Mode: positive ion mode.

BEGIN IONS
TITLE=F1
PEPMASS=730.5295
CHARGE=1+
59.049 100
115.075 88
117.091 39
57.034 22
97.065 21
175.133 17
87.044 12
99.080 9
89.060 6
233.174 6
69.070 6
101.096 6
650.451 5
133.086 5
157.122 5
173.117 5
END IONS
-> Likely formula C36H72O13 ([M+NH4]+, ion C36H76NO13+). Estimated probability 0.78. RT 380 s.
Peak assignments: 57.034 C3H5O+; 59.049 C3H7O+; 69.070 C5H9+; 87.044 C4H7O2+; 89.060 C4H9O2+; 97.065 C6H9O+; 99.080 C6H11O+; 101.096 C6H13O+; 115.075 C6H11O2+; 117.091 C6H13O2+; 133.086 C6H13O3+; 157.122 C9H17O2+; 173.117 C9H17O3+; 175.133 C9H19O3+; 233.174 C12H25O4+

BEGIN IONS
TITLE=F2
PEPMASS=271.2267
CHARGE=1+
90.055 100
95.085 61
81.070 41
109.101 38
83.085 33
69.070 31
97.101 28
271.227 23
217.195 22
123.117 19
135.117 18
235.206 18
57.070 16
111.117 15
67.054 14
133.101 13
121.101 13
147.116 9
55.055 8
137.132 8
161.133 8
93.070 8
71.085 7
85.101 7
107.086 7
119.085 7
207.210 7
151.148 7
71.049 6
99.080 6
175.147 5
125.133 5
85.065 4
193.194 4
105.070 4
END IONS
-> Likely formula C16H30O3 ([M+H]+, ion C16H31O3+). Estimated probability 0.86. RT 385 s.
Peak assignments: 55.055 C4H7+; 57.070 C4H9+; 67.054 C5H7+; 69.070 C5H9+; 71.049 C4H7O+; 71.085 C5H11+; 81.070 C6H9+; 83.085 C6H11+; 85.065 C5H9O+; 85.101 C6H13+; 93.070 C7H9+; 95.085 C7H11+; 97.101 C7H13+; 99.080 C6H11O+; 105.070 C8H9+; 107.086 C8H11+; 109.101 C8H13+; 111.117 C8H15+; 119.085 C9H11+; 121.101 C9H13+; 123.117 C9H15+; 125.133 C9H17+; 133.101 C10H13+; 135.117 C10H15+; 137.132 C10H17+; 147.116 C11H15+; 151.148 C11H19+; 175.147 C13H19+ loss of C3H12O3; 193.194 C14H25+ loss of C2H6O3; 207.210 C15H27+ loss of CH2O2 + H2O; 217.195 C16H25+ loss of 3 H2O; 235.206 C16H27O+ loss of 2 H2O; 271.227 C16H31O3+ precursor

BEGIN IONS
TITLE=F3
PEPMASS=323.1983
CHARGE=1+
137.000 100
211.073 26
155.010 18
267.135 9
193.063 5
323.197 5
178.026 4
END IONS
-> [M+H]+ of C15H31O5P, probably butyl 3-dibutoxyphosphorylpropanoate, CCCCOC(=O)CCP(=O)(OCCCC)OCCCC. Estimated probability 0.72. RT 385 s.
Ranked candidates for C15H31O5P [M+H]+: butyl 3-dibutoxyphosphorylpropanoate, CCCCOC(=O)CCP(=O)(OCCCC)OCCCC, p=0.72; none of these, p=0.28
Peak assignments: 137.000 C3H6O4P+; 155.010 C3H8O5P+; 193.063 C7H14O4P+; 211.073 C7H16O5P+; 267.135 C11H24O5P+ loss of C4H8; 323.197 C15H32O5P+ precursor

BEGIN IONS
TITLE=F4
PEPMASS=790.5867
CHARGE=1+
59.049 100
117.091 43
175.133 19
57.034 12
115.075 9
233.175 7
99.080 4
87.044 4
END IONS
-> [M+NH4]+ of C39H80O14, probably CC(O)COC(C)COC(C)COC(C)COC(C)COC(C)COC(C)COC(C)COC(C)COC(C)COC(C)COC(C)COC(C)CO. Likely class: Organooxygen compounds. Estimated probability 0.76. RT 382 s.
Ranked candidates for C39H80O14 [M+NH4]+: CC(O)COC(C)COC(C)COC(C)COC(C)COC(C)COC(C)COC(C)COC(C)COC(C)COC(C)COC(C)COC(C)CO, p=0.76; none of these, p=0.24
Peak assignments: 57.034 C3H5O+; 59.049 C3H7O+; 87.044 C4H7O2+; 99.080 C6H11O+; 115.075 C6H11O2+; 117.091 C6H13O2+; 175.133 C9H19O3+; 233.175 C12H25O4+

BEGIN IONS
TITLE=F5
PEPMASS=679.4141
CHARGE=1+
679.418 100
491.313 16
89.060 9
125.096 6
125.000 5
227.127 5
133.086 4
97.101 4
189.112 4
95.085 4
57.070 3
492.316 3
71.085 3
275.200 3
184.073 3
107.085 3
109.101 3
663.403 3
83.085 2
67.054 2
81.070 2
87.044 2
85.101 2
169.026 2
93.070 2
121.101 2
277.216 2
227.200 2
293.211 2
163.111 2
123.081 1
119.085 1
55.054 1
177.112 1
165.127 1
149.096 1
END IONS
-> Low-mass fragments fit 165.127 C11H17O+, 163.111 C11H15O+, 149.096 C10H13O+, 133.086 C6H13O3+, 125.096 C8H13O+, 123.081 C8H11O+, 121.101 C9H13+, 119.085 C9H11+, 109.101 C8H13+, 107.085 C8H11+, 97.101 C7H13+, 95.085 C7H11+, 93.070 C7H9+, 89.060 C4H9O2+, 87.044 C4H7O2+, 85.101 C6H13+, 83.085 C6H11+, 81.070 C6H9+, 71.085 C5H11+, 67.054 C5H7+, 57.070 C4H9+, 55.054 C4H7+. Possible markers: 133.086 (polyethylene glycol unit), 89.060 (polyethylene glycol unit). Formula: undetermined. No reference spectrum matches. RT 381 s.

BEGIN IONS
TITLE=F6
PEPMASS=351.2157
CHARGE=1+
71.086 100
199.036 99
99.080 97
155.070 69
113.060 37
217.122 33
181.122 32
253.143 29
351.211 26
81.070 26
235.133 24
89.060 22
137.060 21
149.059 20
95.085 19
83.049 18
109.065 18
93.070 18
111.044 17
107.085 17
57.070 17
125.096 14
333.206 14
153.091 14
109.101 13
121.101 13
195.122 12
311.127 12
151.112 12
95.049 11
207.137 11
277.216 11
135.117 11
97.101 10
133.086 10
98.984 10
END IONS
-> Likely formula C20H30O5 ([M+H]+, ion C20H31O5+). Estimated probability 0.78. RT 383 s.
Peak assignments: 57.070 C4H9+; 71.086 C5H11+; 81.070 C6H9+; 83.049 C5H7O+; 93.070 C7H9+; 95.049 C6H7O+; 95.085 C7H11+; 97.101 C7H13+; 99.080 C6H11O+; 107.085 C8H11+; 109.065 C7H9O+; 109.101 C8H13+; 111.044 C6H7O2+; 113.060 C6H9O2+; 121.101 C9H13+; 125.096 C8H13O+; 135.117 C10H15+; 137.060 C8H9O2+; 149.059 C9H9O2+; 151.112 C10H15O+; 153.091 C9H13O2+; 155.070 C8H11O3+; 181.122 C11H17O2+; 195.122 C8H19O5+; 207.137 C13H19O2+; 217.122 C14H17O2+; 235.133 C14H19O3+; 253.143 C14H21O4+ loss of C6H10O; 277.216 C18H29O2+ loss of C2H2O3; 333.206 C20H29O4+ loss of H2O

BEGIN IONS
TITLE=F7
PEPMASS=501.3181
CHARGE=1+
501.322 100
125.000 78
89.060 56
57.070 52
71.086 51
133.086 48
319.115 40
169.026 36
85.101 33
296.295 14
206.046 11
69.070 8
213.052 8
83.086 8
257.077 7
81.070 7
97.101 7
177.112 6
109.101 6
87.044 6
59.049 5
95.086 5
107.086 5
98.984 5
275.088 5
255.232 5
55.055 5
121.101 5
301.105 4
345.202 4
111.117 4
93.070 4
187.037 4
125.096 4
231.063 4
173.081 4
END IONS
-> Low-mass fragments fit 133.086 C6H13O3+, 121.101 C9H13+, 111.117 C8H15+, 109.101 C8H13+, 107.086 C8H11+, 97.101 C7H13+, 95.086 C7H11+, 93.070 C7H9+, 89.060 C4H9O2+, 87.044 C4H7O2+, 85.101 C6H13+, 83.086 C6H11+, 81.070 C6H9+, 71.086 C5H11+, 69.070 C5H9+, 59.049 C3H7O+, 57.070 C4H9+, 55.055 C4H7+. Possible markers: 133.086 (polyethylene glycol unit), 89.060 (polyethylene glycol unit). Candidate ion formulas, none certain: C28H46NaO6+ (92% of fragment height); C25H50KO7+ (89% of fragment height). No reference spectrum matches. RT 379 s.

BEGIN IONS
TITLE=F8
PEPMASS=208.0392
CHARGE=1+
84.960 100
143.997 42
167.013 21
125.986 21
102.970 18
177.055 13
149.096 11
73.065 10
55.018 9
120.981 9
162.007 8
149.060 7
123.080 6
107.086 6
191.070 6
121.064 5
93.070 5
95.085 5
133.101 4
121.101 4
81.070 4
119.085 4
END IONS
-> Likely calcium adduct ion: CaC7H10N3O2+. Estimated probability 0.63. RT 383 s.

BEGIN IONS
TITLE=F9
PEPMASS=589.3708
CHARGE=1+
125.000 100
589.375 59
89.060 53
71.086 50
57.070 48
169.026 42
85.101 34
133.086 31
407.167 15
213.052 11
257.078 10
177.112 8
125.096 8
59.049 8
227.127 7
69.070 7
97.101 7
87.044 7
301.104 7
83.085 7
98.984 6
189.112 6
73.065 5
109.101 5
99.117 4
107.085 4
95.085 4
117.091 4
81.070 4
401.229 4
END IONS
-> Low-mass fragments fit 133.086 C6H13O3+, 125.096 C8H13O+, 109.101 C8H13+, 97.101 C7H13+, 89.060 C4H9O2+, 87.044 C4H7O2+, 85.101 C6H13+, 83.085 C6H11+, 73.065 C4H9O+, 71.086 C5H11+, 69.070 C5H9+, 59.049 C3H7O+, 57.070 C4H9+. Possible markers: 133.086 (polyethylene glycol unit), 89.060 (polyethylene glycol unit). Candidate ion formulas, none certain: C32H54NaO8+ (100% of fragment height). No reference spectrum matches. RT 384 s.

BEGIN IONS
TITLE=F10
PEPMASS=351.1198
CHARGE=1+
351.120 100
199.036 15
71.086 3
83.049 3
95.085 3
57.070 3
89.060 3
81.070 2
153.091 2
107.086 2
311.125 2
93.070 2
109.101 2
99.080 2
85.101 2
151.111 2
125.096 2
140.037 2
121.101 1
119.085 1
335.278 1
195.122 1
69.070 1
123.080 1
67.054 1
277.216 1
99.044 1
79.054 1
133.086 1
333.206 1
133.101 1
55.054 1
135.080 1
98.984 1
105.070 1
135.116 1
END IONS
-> Tentative composition C19H20NaO5+. Estimated probability 0.63. RT 379 s.
Peak assignments: 55.054 C4H7+; 57.070 C4H9+; 67.054 C5H7+; 69.070 C5H9+; 71.086 C5H11+; 79.054 C6H7+; 81.070 C6H9+; 83.049 C5H7O+; 85.101 C6H13+; 93.070 C7H9+; 95.085 C7H11+; 99.044 C5H7O2+; 99.080 C6H11O+; 105.070 C8H9+; 107.086 C8H11+; 109.101 C8H13+; 119.085 C9H11+; 121.101 C9H13+; 123.080 C8H11O+; 125.096 C8H13O+; 133.101 C10H13+; 135.080 C9H11O+; 135.116 C10H15+; 151.111 C10H15O+; 153.091 C9H13O2+; 199.036 C10H8NaO3+; 351.120 C19H20NaO5+ precursor

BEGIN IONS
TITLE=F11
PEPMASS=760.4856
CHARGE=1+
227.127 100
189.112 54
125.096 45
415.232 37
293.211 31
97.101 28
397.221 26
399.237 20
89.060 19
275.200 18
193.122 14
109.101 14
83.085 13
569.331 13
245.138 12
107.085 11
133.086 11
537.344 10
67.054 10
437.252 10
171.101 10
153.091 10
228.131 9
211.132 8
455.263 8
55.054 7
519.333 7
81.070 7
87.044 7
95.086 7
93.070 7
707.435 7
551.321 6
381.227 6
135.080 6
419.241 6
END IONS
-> Likely formula C39H66O13 ([M+NH4]+, ion C39H70NO13+). Estimated probability 0.88. RT 386 s.
Peak assignments: 55.054 C4H7+; 67.054 C5H7+; 81.070 C6H9+; 83.085 C6H11+; 87.044 C4H7O2+; 89.060 C4H9O2+; 93.070 C7H9+; 95.086 C7H11+; 97.101 C7H13+; 107.085 C8H11+; 109.101 C8H13+; 125.096 C8H13O+; 133.086 C6H13O3+; 135.080 C9H11O+; 153.091 C9H13O2+; 171.101 C9H15O3+; 189.112 C9H17O4+; 193.122 C12H17O2+; 211.132 C12H19O3+; 227.127 C12H19O4+; 245.138 C12H21O5+; 275.200 C18H27O2+; 293.211 C18H29O3+; 381.227 C21H33O6+; 397.221 C21H33O7+; 399.237 C21H35O7+; 415.232 C21H35O8+; 437.252 C24H37O7+; 455.263 C24H39O8+; 569.331 C30H49O10+; 707.435 C39H63O11+ loss of 2 H2O + NH3

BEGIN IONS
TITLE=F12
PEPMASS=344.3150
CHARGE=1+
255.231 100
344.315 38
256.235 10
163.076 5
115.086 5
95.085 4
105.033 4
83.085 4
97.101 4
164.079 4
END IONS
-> Likely formula C20H42NO3 ([M]+, ion C20H42NO3+). Estimated probability 0.72. RT 382 s.
Ranked candidates for C20H42NO3 [M]+: CCCCCCCCCCCCCC(=O)OCC[N+](C)(C)CCO (in silico), p=0.13; none of these, p=0.87
Peak assignments: 83.085 C6H11+; 95.085 C7H11+; 97.101 C7H13+; 255.231 C16H31O2+ loss of C4H11NO; 344.315 C20H42NO3+ precursor

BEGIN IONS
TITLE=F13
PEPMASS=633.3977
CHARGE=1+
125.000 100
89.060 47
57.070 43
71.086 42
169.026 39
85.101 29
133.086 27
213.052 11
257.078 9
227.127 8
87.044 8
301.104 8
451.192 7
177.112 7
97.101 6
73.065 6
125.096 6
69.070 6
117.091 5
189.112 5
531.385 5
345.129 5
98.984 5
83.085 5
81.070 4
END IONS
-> Low-mass fragments fit 133.086 C6H13O3+, 125.096 C8H13O+, 117.091 C6H13O2+, 97.101 C7H13+, 89.060 C4H9O2+, 87.044 C4H7O2+, 85.101 C6H13+, 73.065 C4H9O+, 71.086 C5H11+, 69.070 C5H9+, 57.070 C4H9+. Possible markers: 133.086 (polyethylene glycol unit), 89.060 (polyethylene glycol unit). Formula: undetermined. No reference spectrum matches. RT 386 s.

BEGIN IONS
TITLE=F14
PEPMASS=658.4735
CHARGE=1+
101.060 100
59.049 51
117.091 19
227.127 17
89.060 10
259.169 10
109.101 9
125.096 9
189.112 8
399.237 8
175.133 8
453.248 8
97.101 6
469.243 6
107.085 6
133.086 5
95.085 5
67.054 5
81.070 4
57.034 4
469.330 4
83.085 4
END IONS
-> Low-mass fragments fit 133.086 C6H13O3+, 125.096 C8H13O+, 117.091 C6H13O2+, 109.101 C8H13+, 107.085 C8H11+, 101.060 C5H9O2+, 97.101 C7H13+, 95.085 C7H11+, 89.060 C4H9O2+, 59.049 C3H7O+. Formula: undetermined. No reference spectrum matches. RT 380 s.

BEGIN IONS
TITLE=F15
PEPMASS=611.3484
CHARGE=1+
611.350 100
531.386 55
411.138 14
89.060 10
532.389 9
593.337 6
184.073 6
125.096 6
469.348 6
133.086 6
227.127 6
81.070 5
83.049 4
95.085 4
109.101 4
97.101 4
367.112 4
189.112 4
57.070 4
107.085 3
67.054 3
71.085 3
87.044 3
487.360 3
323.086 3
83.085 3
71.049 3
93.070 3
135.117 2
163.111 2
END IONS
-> Neutral losses: H2O to 593.337. Low-mass fragments fit 133.086 C6H13O3+, 125.096 C8H13O+, 109.101 C8H13+, 107.085 C8H11+, 97.101 C7H13+, 95.085 C7H11+, 89.060 C4H9O2+, 87.044 C4H7O2+, 83.049 C5H7O+, 81.070 C6H9+, 71.085 C5H11+, 67.054 C5H7+, 57.070 C4H9+. Possible markers: 89.060 (polyethylene glycol unit). Formula: undetermined. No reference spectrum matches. RT 384 s.

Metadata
Source given for the study: built environment
MS platform: Q Exactive
Material: linoleum surface swab
Method: C18 positive ESI Q Exactive Plus
Setting: office building
Extract: 50% ethanol
Surface location: floor_addIfOfficeOrLab
Data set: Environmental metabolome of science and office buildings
